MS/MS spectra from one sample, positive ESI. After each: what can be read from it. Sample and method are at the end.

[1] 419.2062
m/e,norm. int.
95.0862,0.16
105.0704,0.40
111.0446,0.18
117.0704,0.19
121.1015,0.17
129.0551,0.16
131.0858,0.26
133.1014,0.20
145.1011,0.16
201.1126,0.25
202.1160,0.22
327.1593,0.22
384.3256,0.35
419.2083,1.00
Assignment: Ion C23H31O7+, likely [M+H]+ of C23H30O7; structure open. Observed at 570 s.
Peaks:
- 95.0862 C7H11+
- 105.0704 C8H9+
- 111.0446 C6H7O2+
- 117.0704 C9H9+
- 121.1015 C9H13+
- 129.0551 C6H9O3+
- 131.0858 C10H11+
- 133.1014 C10H13+
- 145.1011 C11H13+
- 201.1126 C10H17O4+
- 327.1593 C20H23O4+
- 419.2083 C23H31O7+ precursor

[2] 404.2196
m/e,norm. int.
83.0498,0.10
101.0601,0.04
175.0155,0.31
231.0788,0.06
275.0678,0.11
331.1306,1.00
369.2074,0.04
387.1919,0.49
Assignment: Likely metal adduct ion. Observed at 573 s.

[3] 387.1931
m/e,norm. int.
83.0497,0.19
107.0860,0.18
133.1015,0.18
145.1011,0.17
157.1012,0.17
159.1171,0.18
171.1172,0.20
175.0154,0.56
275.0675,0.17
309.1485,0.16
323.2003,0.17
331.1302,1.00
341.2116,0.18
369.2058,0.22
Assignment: Ion formula probably C21H32KO4+. This scan alone may not settle the call. Observed at 574 s.

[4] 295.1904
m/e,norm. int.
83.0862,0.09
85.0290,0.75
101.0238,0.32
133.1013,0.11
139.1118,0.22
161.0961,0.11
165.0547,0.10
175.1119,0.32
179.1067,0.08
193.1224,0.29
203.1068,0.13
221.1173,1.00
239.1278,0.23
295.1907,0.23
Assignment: Ion C17H27O4+, likely [M+H]+ of C17H26O4; structure open. Observed at 575 s.
Peaks:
- 83.0862 C6H11+
- 85.0290 C4H5O2+
- 101.0238 C4H5O3+
- 133.1013 C10H13+
- 139.1118 C9H15O+
- 161.0961 C11H13O+
- 165.0547 C9H9O3+
- 175.1119 C12H15O+
- 179.1067 C11H15O2+
- 193.1224 C12H17O2+
- 221.1173 C13H17O3+
- 239.1278 C13H19O4+
- 295.1907 C17H27O4+ precursor

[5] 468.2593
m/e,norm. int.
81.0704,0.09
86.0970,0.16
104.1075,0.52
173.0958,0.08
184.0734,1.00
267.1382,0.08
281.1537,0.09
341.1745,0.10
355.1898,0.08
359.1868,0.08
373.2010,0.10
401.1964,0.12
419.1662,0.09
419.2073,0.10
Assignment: By mass alone: 104.1075 C5H14NO+, 86.0970 C5H12N+, 81.0704 C6H9+. Observed at 577 s.

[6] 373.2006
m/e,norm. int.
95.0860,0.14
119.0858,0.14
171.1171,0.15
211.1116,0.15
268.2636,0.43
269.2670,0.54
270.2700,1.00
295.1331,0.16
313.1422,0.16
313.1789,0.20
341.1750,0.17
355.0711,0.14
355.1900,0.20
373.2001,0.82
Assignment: Ion formula probably C22H29O5+. Observed at 578 s.

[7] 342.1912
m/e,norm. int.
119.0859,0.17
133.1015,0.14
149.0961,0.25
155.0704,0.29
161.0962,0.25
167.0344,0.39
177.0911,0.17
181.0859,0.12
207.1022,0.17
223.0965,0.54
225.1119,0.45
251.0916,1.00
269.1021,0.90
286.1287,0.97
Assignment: Ion formula C17H28NO6+; adduct and structure open. Observed at 582 s.
Peaks:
- 119.0859 C9H11+
- 133.1015 C10H13+
- 149.0961 C10H13O+
- 155.0704 C8H11O3+
- 161.0962 C11H13O+
- 167.0344 C8H7O4+
- 177.0911 C11H13O2+
- 181.0859 C10H13O3+
- 207.1022 C12H15O3+
- 223.0965 C12H15O4+
- 225.1119 C12H17O4+
- 269.1021 C13H17O6+
- 286.1287 C13H20NO6+

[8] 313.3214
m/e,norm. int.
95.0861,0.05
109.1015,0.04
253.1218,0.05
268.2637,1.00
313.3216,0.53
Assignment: [M+H]+ of C19H40N2O; a weak lead is N-[3-(dimethylamino)propyl]tetradecanamide, CCCCCCCCCCCCCC(=O)NCCCN(C)C or something close to it. Likely class: Fatty Acyls. Observed at 582 s.
Chance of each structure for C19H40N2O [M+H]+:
- N-[3-(dimethylamino)propyl]tetradecanamide, CCCCCCCCCCCCCC(=O)NCCCN(C)C (0.61)
- other (0.39)
Peaks:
- 95.0861 C7H11+
- 109.1015 C8H13+
- 268.2637 C17H34NO+
- 313.3216 C19H41N2O+ precursor

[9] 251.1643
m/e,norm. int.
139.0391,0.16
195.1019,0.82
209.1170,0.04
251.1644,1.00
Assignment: [M+H]+ of C15H22O3; best candidate, uncertain: 3,5-Di-Tert-Butyl-4-Hydroxybenzoic Acid, CC(C)(C)c1cc(C(=O)O)cc(C(C)(C)C)c1O. Likely class: Benzene and substituted derivatives. Observed at 583 s.
Chance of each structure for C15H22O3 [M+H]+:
- 3,5-Di-Tert-Butyl-4-Hydroxybenzoic Acid, CC(C)(C)c1cc(C(=O)O)cc(C(C)(C)C)c1O (0.57)
- other (0.43)
Peaks:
- 139.0391 C7H7O3+
- 195.1019 C11H15O3+
- 209.1170 C12H17O3+
- 251.1644 C15H23O3+ precursor

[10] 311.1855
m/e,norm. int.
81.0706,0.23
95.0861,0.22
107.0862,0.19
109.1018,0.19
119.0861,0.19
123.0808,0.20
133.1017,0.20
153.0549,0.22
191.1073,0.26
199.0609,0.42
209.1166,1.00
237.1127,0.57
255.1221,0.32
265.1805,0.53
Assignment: Ion C17H27O5+, likely [M+H]+ of C17H26O5; structure open. Observed at 583 s.
Peaks:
- 81.0706 C6H9+
- 95.0861 C7H11+
- 107.0862 C8H11+
- 109.1018 C8H13+
- 119.0861 C9H11+
- 123.0808 C8H11O+
- 133.1017 C10H13+
- 153.0549 C8H9O3+
- 191.1073 C12H15O2+
- 199.0609 C9H11O5+
- 237.1127 C13H17O4+
- 265.1805 C16H25O3+

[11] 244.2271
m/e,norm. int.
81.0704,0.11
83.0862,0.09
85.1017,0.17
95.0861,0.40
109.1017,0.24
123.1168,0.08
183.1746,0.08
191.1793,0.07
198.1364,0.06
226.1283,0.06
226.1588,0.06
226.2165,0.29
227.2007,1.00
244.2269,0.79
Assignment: [M+H]+ of C14H29NO2; a weak lead is N-lauroylethanolamine, CCCCCCCCCCCC(=O)NCCO or something close to it. Likely class: Organonitrogen compounds. Observed at 590 s.
Chance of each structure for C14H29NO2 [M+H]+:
- N-lauroylethanolamine, CCCCCCCCCCCC(=O)NCCO (0.51)
- N-(3-hydroxypropyl)undecanamide, CCCCCCCCCCC(=O)NCCCO (0.11)
- 2-aminoethyl dodecanoate, CCCCCCCCCCCC(=O)OCCN (0.05)
- other (0.33)
Peaks:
- 81.0704 C6H9+
- 83.0862 C6H11+
- 85.1017 C6H13+
- 95.0861 C7H11+
- 109.1017 C8H13+
- 123.1168 C9H15+
- 183.1746 C12H23O+
- 191.1793 C14H23+
- 226.2165 C14H28NO+
- 227.2007 C14H27O2+
- 244.2269 C14H30NO2+ precursor

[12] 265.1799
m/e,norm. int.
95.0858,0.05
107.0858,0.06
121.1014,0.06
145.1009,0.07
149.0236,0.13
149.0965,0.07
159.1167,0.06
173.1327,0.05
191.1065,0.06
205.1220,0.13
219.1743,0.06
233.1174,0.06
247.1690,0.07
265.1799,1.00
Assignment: Ion formula C16H25O3+; adduct and structure open. Observed at 592 s.
Peaks:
- 95.0858 C7H11+
- 107.0858 C8H11+
- 121.1014 C9H13+
- 145.1009 C11H13+
- 149.0965 C10H13O+
- 159.1167 C12H15+
- 173.1327 C13H17+
- 191.1065 C12H15O2+
- 205.1220 C13H17O2+
- 219.1743 C15H23O+
- 247.1690 C16H23O2+
- 265.1799 C16H25O3+ precursor

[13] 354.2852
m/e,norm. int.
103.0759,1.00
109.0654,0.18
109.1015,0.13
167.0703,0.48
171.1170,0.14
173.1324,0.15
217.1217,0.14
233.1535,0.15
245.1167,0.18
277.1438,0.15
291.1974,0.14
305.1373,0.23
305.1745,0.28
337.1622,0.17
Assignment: By mass alone: 109.1015 C8H13+, 109.0654 C7H9O+, 103.0759 C5H11O2+. Observed at 592 s.

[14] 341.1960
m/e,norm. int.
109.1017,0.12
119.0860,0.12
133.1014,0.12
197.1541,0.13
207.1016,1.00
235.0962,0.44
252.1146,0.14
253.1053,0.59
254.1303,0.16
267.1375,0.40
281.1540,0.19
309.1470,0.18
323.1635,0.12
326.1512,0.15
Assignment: Ion formula C18H29O6+; adduct and structure open. This scan alone may not settle the call. Observed at 595 s.

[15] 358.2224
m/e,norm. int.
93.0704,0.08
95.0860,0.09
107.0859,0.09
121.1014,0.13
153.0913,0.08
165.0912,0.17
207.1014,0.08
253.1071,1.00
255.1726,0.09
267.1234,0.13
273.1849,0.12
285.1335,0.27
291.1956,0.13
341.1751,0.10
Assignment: Ion C18H32NO6+, likely [M+NH4]+ of C18H28O6; structure open. Much of the strong signal is not assigned to this ion. Observed at 595 s.

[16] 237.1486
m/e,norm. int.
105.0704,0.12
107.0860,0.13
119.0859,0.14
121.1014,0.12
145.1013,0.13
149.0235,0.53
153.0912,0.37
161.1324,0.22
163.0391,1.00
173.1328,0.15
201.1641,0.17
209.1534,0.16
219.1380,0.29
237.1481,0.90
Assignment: Ion formula C14H21O3+; adduct and structure open. Observed at 597 s.
Peaks:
- 105.0704 C8H9+
- 107.0860 C8H11+
- 119.0859 C9H11+
- 121.1014 C9H13+
- 145.1013 C11H13+
- 153.0912 C9H13O2+
- 161.1324 C12H17+
- 173.1328 C13H17+
- 209.1534 C13H21O2+
- 219.1380 C14H19O2+
- 237.1481 C14H21O3+ precursor

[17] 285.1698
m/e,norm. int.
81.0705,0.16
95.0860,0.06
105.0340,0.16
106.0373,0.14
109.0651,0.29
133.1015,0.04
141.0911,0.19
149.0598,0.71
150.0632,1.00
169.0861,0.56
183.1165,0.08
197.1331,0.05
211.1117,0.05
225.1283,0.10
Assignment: Ion C15H25O5+, likely [M+H]+ of C15H24O5; structure open. Observed at 598 s.
Peaks:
- 81.0705 C6H9+
- 95.0860 C7H11+
- 105.0340 C7H5O+
- 109.0651 C7H9O+
- 133.1015 C10H13+
- 141.0911 C8H13O2+
- 149.0598 C9H9O2+
- 169.0861 C9H13O3+
- 183.1165 C14H15+

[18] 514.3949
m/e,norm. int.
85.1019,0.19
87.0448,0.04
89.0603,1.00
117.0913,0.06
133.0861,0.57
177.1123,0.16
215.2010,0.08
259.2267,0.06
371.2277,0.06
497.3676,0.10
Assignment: [M+NH4]+ of C25H52O9; best candidate, uncertain: CCCCCCCCCOCCOCCOCCOCCOCCOCCOCCOCCO. Observed at 600 s.
Chance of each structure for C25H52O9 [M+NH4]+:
- CCCCCCCCCOCCOCCOCCOCCOCCOCCOCCOCCO (0.65)
- other (0.35)
Peaks:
- 85.1019 C6H13+
- 87.0448 C4H7O2+
- 89.0603 C4H9O2+
- 117.0913 C6H13O2+
- 133.0861 C6H13O3+
- 177.1123 C8H17O4+
- 215.2010 C13H27O2+
- 259.2267 C15H31O3+
- 371.2277 C16H35O9+

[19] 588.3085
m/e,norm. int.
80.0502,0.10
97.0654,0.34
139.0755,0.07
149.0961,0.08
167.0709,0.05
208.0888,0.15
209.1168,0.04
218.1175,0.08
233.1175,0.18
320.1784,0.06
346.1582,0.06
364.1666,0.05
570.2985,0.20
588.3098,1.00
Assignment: A weak lead: LPC 22:7, C30H48NO7P, [M+Na]+. This ion alone may not settle the call. Observed at 600 s.
Peaks:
- 80.0502 C5H6N+
- 97.0654 C6H9O+
- 139.0755 C8H11O2+
- 149.0961 C10H13O+
- 167.0709 C9H11O3+
- 218.1175 C13H16NO2+
- 233.1175 C14H17O3+
- 346.1582 C19H25NO3P+
- 364.1666 C17H28NNaO4P+
- 570.2985 C30H46NNaO6P+
- 588.3098 C30H48NNaO7P+ precursor

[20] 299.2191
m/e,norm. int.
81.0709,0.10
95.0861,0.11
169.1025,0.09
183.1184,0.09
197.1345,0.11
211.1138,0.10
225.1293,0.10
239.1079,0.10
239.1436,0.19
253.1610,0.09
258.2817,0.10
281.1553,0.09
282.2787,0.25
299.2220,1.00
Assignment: By mass alone: 95.0861 C7H11+. Observed at 601 s.

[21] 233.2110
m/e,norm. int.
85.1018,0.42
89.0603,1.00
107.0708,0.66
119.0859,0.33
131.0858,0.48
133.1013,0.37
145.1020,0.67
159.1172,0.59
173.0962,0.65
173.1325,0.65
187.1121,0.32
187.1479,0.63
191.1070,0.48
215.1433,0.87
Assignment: [M+H]+ of C13H28O3; a weak lead is 2-(2-nonoxyethoxy)ethanol, CCCCCCCCCOCCOCCO or something close to it. Observed at 601 s.

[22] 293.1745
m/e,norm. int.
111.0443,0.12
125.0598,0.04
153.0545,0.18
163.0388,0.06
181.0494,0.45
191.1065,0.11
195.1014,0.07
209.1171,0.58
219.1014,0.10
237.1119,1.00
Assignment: Ion C17H25O4+, likely [M+H]+ of C17H24O4; structure open. Observed at 602 s.
Peaks:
- 111.0443 C6H7O2+
- 125.0598 C7H9O2+
- 153.0545 C8H9O3+
- 163.0388 C9H7O3+
- 181.0494 C9H9O4+
- 191.1065 C12H15O2+
- 195.1014 C11H15O3+
- 209.1171 C12H17O3+
- 219.1014 C13H15O3+
- 237.1119 C13H17O4+

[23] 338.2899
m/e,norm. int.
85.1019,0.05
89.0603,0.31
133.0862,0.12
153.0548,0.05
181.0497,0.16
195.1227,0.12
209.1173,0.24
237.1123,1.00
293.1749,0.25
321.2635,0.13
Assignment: Ion C17H40NO5+, likely [M+NH4]+ of C17H36O5; structure open. Much of the strong signal is not assigned to this ion. Observed at 602 s.

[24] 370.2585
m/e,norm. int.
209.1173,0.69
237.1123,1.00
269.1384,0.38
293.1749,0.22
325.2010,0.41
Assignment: Ion formula probably C20H36NO5+. Observed at 604 s.
Peaks:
- 209.1173 C12H17O3+
- 269.1384 C14H21O5+
- 293.1749 C17H25O4+
- 325.2010 C18H29O5+

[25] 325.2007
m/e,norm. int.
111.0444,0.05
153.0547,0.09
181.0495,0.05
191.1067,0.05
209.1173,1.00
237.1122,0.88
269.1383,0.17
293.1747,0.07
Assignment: Ion C18H29O5+, likely [M+H]+ of C18H28O5; structure open. Observed at 605 s.
Peaks:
- 111.0444 C6H7O2+
- 153.0547 C8H9O3+
- 181.0495 C9H9O4+
- 191.1067 C12H15O2+
- 209.1173 C12H17O3+
- 237.1122 C13H17O4+
- 269.1383 C14H21O5+
- 293.1747 C17H25O4+

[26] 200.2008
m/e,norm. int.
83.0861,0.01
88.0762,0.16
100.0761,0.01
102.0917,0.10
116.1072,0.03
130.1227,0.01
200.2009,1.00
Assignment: [M+H]+ of C12H25NO; probably Dodecanamide, CCCCCCCCCCCC(N)=O or a near isomer. Likely class: Fatty Acyls. Observed at 605 s.
Chance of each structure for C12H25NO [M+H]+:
- Dodecanamide, CCCCCCCCCCCC(N)=O (0.82)
- other (0.18)
Peaks:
- 83.0861 C6H11+
- 88.0762 C4H10NO+
- 100.0761 C5H10NO+
- 102.0917 C5H12NO+
- 116.1072 C6H14NO+
- 130.1227 C7H16NO+
- 200.2009 C12H26NO+ precursor

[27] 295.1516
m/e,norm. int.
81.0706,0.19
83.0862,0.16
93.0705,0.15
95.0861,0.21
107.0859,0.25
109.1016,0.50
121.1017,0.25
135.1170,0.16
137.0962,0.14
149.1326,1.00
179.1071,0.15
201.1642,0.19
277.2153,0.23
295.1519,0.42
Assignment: Ion formula probably C14H24NaO5+. This ion alone may not settle the call. Observed at 607 s.
Peaks:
- 81.0706 C6H9+
- 83.0862 C6H11+
- 93.0705 C7H9+
- 95.0861 C7H11+
- 107.0859 C8H11+
- 109.1016 C8H13+
- 121.1017 C9H13+
- 135.1170 C10H15+
- 137.0962 C9H13O+
- 149.1326 C11H17+
- 179.1071 C11H15O2+
- 295.1519 C14H24NaO5+ precursor

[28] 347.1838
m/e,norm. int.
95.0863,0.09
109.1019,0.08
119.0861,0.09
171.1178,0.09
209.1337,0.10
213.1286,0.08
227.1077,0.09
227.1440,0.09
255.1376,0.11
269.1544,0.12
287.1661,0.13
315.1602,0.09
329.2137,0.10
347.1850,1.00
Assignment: Ion formula C20H27O5+; adduct and structure open. Observed at 607 s.
Peaks:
- 95.0863 C7H11+
- 109.1019 C8H13+
- 119.0861 C9H11+
- 171.1178 C13H15+
- 209.1337 C16H17+
- 213.1286 C15H17O+
- 227.1077 C15H15O2+
- 227.1440 C16H19O+
- 269.1544 C18H21O2+
- 315.1602 C19H23O4+
- 347.1850 C20H27O5+ precursor

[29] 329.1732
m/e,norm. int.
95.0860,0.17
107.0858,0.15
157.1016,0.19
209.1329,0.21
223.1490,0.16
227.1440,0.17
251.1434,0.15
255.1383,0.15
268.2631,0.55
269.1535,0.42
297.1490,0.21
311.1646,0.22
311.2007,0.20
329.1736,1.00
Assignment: Precursor loses H2O to 311.1646, C2H4O2 to 269.1535. By mass alone: 157.1016 C12H13+, 107.0858 C8H11+, 95.0860 C7H11+. Observed at 609 s.

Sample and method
Source given for the study: environmental samples
MS platform: Q Exactive
Preparation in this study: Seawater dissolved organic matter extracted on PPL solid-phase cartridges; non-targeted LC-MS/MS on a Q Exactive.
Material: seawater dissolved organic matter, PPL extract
Extract: PPL solid-phase extraction
Setting: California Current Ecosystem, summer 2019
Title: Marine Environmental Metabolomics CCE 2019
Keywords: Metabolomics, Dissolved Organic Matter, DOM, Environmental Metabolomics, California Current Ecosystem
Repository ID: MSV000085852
